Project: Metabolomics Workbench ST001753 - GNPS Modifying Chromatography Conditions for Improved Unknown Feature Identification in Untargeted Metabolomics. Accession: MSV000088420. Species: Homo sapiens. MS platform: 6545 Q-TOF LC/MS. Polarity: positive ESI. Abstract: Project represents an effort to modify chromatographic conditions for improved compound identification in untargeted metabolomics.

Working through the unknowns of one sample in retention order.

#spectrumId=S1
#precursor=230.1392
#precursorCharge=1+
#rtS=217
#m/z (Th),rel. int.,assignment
42.035,38,
44.050,44,C2H6N+ (C9H14O4 lost)
55.055,44,C4H7+ (C7H13NO4 lost)
57.071,24,
59.048,11,C3H7O+ (C8H13NO3 lost)
68.050,22,C4H6N+ (C7H14O4 lost)
70.029,10,C3H4NO+ (C8H16O3 lost)
70.064,24,C4H8N+ (C7H12O4 lost)
72.043,16,
73.028,18,C3H5O2+ (C8H15NO2 lost)
85.029,25,C4H5O2+ (C7H15NO2 lost)
86.096,88,C5H12N+ (C6H8O4 lost)
88.038,11,C3H6NO2+ (C8H14O2 lost)
93.070,22,C7H9+ (C4H11NO4 lost)
98.096,85,C6H12N+ (C5H8O4 lost)
99.043,25,C5H7O2+ (C6H13NO2 lost)
100.073,11,
100.112,19,C6H14N+ (C5H6O4 lost)
110.094,13,
111.043,12,C6H7O2+ (C5H13NO2 lost)
113.072,10,
127.002,10,
128.106,40,
158.118,13,
170.117,20,C9H16NO2+ (C2H4O2 lost)
184.097,26,C9H14NO3+ (C2H6O lost)
184.131,12,
230.139,100,C11H20NO4+ precursor
Annotation: Ion formula probably C11H20NO4+.

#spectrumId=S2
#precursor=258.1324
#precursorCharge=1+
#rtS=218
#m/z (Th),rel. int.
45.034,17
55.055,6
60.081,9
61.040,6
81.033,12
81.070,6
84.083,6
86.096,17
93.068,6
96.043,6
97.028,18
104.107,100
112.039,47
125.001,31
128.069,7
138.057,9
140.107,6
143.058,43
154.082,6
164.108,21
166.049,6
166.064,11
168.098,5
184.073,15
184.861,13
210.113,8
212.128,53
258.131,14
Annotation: Small ions: 140.107 C8H14NO+, 112.039 C5H6NO2+, 104.107 C5H14NO+, 86.096 C5H12N+, 81.070 C6H9+, 60.081 C3H10N+. Often a marker: 104.107 (choline); isomers are possible. Ranked ion formulas (unconfirmed): C12H20NO5+ (60% of fragment height). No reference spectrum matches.

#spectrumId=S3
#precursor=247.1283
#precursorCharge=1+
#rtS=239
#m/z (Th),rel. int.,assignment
55.055,6,
70.065,2,
72.081,100,C4H10N+ (C6H9NO5 lost)
84.044,59,C4H6NO+ (C6H13NO4 lost)
84.081,3,
86.059,5,C4H8NO+ (C6H11NO4 lost)
101.058,3,
102.055,5,C4H8NO2+ (C6H11NO3 lost)
114.055,3,
118.086,19,C5H12NO2+ (C5H7NO3 lost)
130.050,13,C5H8NO3+ (C5H11NO2 lost)
132.065,11,C5H10NO3+ (C5H9NO2 lost)
156.102,4,
160.058,6,
184.096,19,C9H14NO3+ (CH5NO2 lost)
201.129,2,
230.102,6,C10H16NO5+ (NH3 lost)
Annotation: Tentatively gamma-glutamylvaline, CC(C)C(NC(=O)CCC(N)C(=O)O)C(=O)O or a related isomer (C10H18N2O5, [M+H]+). Likely class: Carboxylic acids and derivatives.
Structure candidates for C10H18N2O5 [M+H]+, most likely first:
0.40 gamma-glutamylvaline, CC(C)C(NC(=O)CCC(N)C(=O)O)C(=O)O
0.04 2-amino-5-[[(1S)-1-carboxybutyl]amino]-5-oxopentanoic acid, CCCC(NC(=O)CCC(N)C(=O)O)C(=O)O
0.56 something else

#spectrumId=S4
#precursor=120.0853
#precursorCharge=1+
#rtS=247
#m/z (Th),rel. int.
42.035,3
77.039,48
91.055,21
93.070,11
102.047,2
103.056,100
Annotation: No formula scored well. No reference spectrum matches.

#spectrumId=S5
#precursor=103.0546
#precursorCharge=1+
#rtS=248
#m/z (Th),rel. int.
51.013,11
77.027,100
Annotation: Ion formula probably C8H7+. This scan alone may not settle the call. Much of the strong signal is not assigned to this ion.

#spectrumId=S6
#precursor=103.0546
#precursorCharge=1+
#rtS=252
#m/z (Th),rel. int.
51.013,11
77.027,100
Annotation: Ion formula probably C8H7+. This scan alone may not settle the call. Much of the strong signal is not assigned to this ion.

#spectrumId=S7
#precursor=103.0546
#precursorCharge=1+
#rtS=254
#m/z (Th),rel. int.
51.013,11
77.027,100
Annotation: Composition C8H7+; not identified further. This scan alone may not settle the call. Much of the strong signal is not assigned to this ion.

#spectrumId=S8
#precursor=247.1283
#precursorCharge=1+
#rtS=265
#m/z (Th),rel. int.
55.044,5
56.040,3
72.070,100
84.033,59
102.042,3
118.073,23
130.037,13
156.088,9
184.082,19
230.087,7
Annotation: Composition C10H19N2O5+; not identified further. This scan alone may not settle the call. Much of the strong signal is not assigned to this ion.

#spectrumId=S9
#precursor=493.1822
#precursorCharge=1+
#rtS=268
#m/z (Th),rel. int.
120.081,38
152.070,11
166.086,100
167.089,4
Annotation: Small ions: 152.070 C8H10NO2+, 120.081 C8H10N+. Often a marker: 120.081 (phenylalanine immonium); isomers are possible. Ranked ion formulas (unconfirmed): C24H33N2O5S2+ (96% of fragment height). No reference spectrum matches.

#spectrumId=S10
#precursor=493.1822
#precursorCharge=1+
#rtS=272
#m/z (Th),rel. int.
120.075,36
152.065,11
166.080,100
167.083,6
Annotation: No formula scored well. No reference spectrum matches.

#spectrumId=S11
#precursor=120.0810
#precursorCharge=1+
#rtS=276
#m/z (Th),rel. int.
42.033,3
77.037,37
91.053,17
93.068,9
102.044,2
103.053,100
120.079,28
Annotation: Ion formula probably C8H10N+. This spectrum alone may not be enough to confirm it.

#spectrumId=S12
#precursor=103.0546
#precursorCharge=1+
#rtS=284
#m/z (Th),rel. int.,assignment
51.023,13,C4H3+ (C4H4 lost)
72.938,2,
77.039,100,C6H5+ (C2H2 lost)
103.054,19,C8H7+ precursor
Annotation: Ion formula probably C8H7+.

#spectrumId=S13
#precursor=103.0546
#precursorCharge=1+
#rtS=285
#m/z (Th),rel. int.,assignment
51.023,11,C4H3+ (C4H4 lost)
72.937,4,
74.937,3,
77.039,100,C6H5+ (C2H2 lost)
103.054,20,C8H7+ precursor
Annotation: Ion formula probably C8H7+. Likely class: Benzene and substituted derivatives.

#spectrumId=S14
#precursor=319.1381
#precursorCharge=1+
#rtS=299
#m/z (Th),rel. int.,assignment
87.055,7,C3H7N2O+
130.065,10,C9H8N+ (C6H11N3O4 lost)
132.080,14,C9H10N+ (C6H9N3O4 lost)
133.060,3,
159.091,100,C10H11N2+ (C5H8N2O4 lost)
160.077,4,
160.093,3,
170.059,46,C11H8NO+ (C4H11N3O3 lost)
187.085,10,C11H11N2O+ (C4H8N2O3 lost)
239.080,2,
285.084,19,
302.113,12,C15H16N3O4+ (NH3 lost)
Annotation: [M+H]+ of C15H18N4O4; probably Trp-Asn, NC(=O)CC(NC(=O)C(N)Cc1c[nH]c2ccccc12)C(=O)O or a near isomer. Likely class: Carboxylic acids and derivatives.
Structure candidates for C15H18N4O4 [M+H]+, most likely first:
0.78 Trp-Asn, NC(=O)CC(NC(=O)C(N)Cc1c[nH]c2ccccc12)C(=O)O
0.22 something else

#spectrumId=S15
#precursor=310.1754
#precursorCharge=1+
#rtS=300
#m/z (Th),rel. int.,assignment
70.065,63,C4H8N+
98.060,15,C5H8NO+
116.070,14,C5H10NO2+ (C10H14N2O2 lost)
123.043,2,
126.054,15,C6H8NO2+ (C9H16N2O2 lost)
136.076,10,C8H10NO+ (C7H14N2O3 lost)
147.044,4,
165.055,17,C9H9O3+ (C6H15N3O lost)
167.115,5,
182.080,3,
189.993,10,
195.112,8,C10H15N2O2+ (C5H9NO2 lost)
202.083,2,
213.122,100,C10H17N2O3+ (C5H7NO lost)
248.089,2,
310.176,10,C15H24N3O4+ precursor
Annotation: Tentatively Pro-Pro-Pro, O=C(O)C1CCCN1C(=O)C1CCCN1C(=O)C1CCCN1 or a related isomer (C15H23N3O4, [M+H]+). Likely class: Polypeptides.
Structure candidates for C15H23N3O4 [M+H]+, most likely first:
0.45 Pro-Pro-Pro, O=C(O)C1CCCN1C(=O)C1CCCN1C(=O)C1CCCN1
0.55 something else

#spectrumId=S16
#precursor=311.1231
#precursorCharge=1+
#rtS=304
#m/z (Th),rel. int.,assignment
70.065,13,C4H8N+
71.069,9,
82.026,3,
84.044,27,C4H6NO+
85.048,3,
110.072,5,
111.079,3,
116.069,2,
119.050,9,C8H7O+ (C6H12N2O5 lost)
121.062,5,
123.043,17,C7H7O2+ (C7H12N2O4 lost)
126.052,2,
130.049,16,C5H8NO3+ (*C(=O)CCC(N)C(=O)O)
135.041,8,
136.075,98,C8H10NO+ tyrosine immonium
147.043,9,C9H7O2+ (C5H12N2O4 lost)
165.053,100,C9H9O3+ (*C(Cc1ccc(O)cc1)C(=O)O)
166.060,5,
168.017,2,
182.080,45,
189.993,7,
196.116,3,
202.085,15,C12H12NO2+ (C2H7NO4 lost)
203.085,3,
213.121,7,
214.126,22,
248.091,14,C13H14NO4+ (CH5NO2 lost)
294.096,14,C14H16NO6+ (NH3 lost)
Annotation: [M+H]+ of C14H18N2O6, probably Glutamyltyrosine, NC(CCC(=O)NC(Cc1ccc(O)cc1)C(=O)O)C(=O)O. Likely class: Carboxylic acids and derivatives.
Structure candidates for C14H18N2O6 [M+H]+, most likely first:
0.86 Glutamyltyrosine, NC(CCC(=O)NC(Cc1ccc(O)cc1)C(=O)O)C(=O)O
0.14 something else

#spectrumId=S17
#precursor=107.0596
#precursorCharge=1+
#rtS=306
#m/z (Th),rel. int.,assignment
44.992,6,
50.988,13,
51.023,3,
52.019,76,C3H2N+ (C3H5N lost)
53.039,26,C4H5+ (C2H2N2 lost)
54.034,7,C3H4N+ (C3H3N lost)
62.982,3,
66.034,14,C4H4N+ (C2H3N lost)
67.044,2,
72.928,2,
75.003,7,
77.039,90,
79.029,82,C4H3N2+ (C2H4 lost)
79.054,42,
80.049,14,C5H6N+ (HCN lost)
81.046,3,
107.060,100,C6H7N2+ precursor
Annotation: C6H7N2+; most likely C6H6N2 as [M+H]+. No structure assigned.

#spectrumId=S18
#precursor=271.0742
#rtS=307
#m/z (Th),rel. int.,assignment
84.046,2,
120.011,2,
140.016,100,C6H6NOS+ (C5H9NO3 lost)
166.032,14,C8H8NOS+ (C3H7NO3 lost)
182.027,16,C8H8NO2S+ (*Sc1cc(NC(C)=O)ccc1O)
208.042,16,C10H10NO2S+ (CH5NO2 lost)
Annotation: [M+H]+ of C11H14N2O4S, probably 3-(Cystein-S-yl)paracetamol, CC(=O)Nc1ccc(O)c(SCC(N)C(=O)O)c1. Likely class: Carboxylic acids and derivatives.
Structure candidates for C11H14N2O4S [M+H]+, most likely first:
0.73 3-(Cystein-S-yl)paracetamol, CC(=O)Nc1ccc(O)c(SCC(N)C(=O)O)c1
0.27 something else

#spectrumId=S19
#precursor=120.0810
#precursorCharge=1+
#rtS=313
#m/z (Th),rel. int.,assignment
42.035,3,
55.935,3,
65.039,3,
77.039,46,C6H5+ (C2H5N lost)
91.055,18,C7H7+ (CH3N lost)
93.070,7,C7H9+ (HCN lost)
103.055,100,C8H7+ (NH3 lost)
118.066,4,
120.081,30,C8H10N+ precursor
Annotation: Ion formula probably C8H10N+. May be an in-source fragment.
